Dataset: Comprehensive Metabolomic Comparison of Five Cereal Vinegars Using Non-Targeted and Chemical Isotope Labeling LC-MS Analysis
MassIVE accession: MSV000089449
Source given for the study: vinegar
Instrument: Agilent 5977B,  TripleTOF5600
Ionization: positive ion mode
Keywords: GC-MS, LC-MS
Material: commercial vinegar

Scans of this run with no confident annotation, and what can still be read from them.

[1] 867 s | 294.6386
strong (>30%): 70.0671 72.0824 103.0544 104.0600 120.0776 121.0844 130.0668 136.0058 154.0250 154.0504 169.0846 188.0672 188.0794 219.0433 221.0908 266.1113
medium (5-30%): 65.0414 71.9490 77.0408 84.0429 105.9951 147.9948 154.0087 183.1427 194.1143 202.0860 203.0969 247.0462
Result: Unknown.

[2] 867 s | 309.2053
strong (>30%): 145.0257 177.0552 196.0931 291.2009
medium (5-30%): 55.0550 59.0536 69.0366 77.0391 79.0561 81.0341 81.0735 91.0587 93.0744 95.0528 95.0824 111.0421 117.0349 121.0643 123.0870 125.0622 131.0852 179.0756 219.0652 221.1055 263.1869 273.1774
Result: Ion formula probably C18H29O4+. This spectrum alone may not be enough to confirm it. Some main peaks are unassigned, so the spectrum may be mixed.

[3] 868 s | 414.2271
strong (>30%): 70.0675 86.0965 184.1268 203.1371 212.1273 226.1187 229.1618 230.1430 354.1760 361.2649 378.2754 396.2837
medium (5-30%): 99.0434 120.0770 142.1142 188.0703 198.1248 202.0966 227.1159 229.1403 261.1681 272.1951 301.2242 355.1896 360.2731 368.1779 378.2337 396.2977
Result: By mass alone: 86.0965 C5H12N+. Often a marker: 86.0965 (leucine or isoleucine immonium); isomers are possible.

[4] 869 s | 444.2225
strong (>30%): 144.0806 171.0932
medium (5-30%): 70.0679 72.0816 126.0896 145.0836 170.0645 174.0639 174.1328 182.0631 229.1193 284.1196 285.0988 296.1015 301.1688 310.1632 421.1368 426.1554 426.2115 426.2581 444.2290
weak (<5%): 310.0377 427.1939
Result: Precursor loses H2O to 426.2115. By mass alone: 144.0806 C10H10N+, 72.0816 C4H10N+.

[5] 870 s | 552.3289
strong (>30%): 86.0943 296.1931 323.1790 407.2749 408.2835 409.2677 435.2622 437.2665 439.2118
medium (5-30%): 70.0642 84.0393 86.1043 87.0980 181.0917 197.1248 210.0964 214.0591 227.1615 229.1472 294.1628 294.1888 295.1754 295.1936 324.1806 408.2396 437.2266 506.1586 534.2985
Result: Ion formula probably C27H44N5O7+. What was isolated is the M+2 isotope of that ion. Estimated probability 0.74.

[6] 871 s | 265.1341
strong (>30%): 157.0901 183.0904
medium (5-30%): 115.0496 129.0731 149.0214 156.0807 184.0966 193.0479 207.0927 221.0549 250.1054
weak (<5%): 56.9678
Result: Ion formula probably C17H17N2O+. Estimated probability 0.66.

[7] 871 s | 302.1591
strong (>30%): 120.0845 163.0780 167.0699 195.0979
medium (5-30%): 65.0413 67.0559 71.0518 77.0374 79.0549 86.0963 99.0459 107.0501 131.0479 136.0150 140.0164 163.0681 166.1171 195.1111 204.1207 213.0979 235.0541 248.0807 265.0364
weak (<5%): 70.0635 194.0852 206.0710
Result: By mass alone: 107.0501 C7H7O+, 86.0963 C5H12N+, 79.0549 C6H7+.

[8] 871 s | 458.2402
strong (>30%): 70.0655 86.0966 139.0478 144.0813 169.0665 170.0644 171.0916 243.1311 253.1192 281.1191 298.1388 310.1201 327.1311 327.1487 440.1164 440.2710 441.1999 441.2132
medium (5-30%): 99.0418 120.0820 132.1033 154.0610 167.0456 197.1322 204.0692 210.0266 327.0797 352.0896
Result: Precursor loses NH3 to 441.2132. By mass alone: 144.0813 C10H10N+, 86.0966 C5H12N+, 70.0655 C4H8N+. Often a marker: 86.0966 (leucine or isoleucine immonium), 70.0655 (proline immonium); isomers are possible.
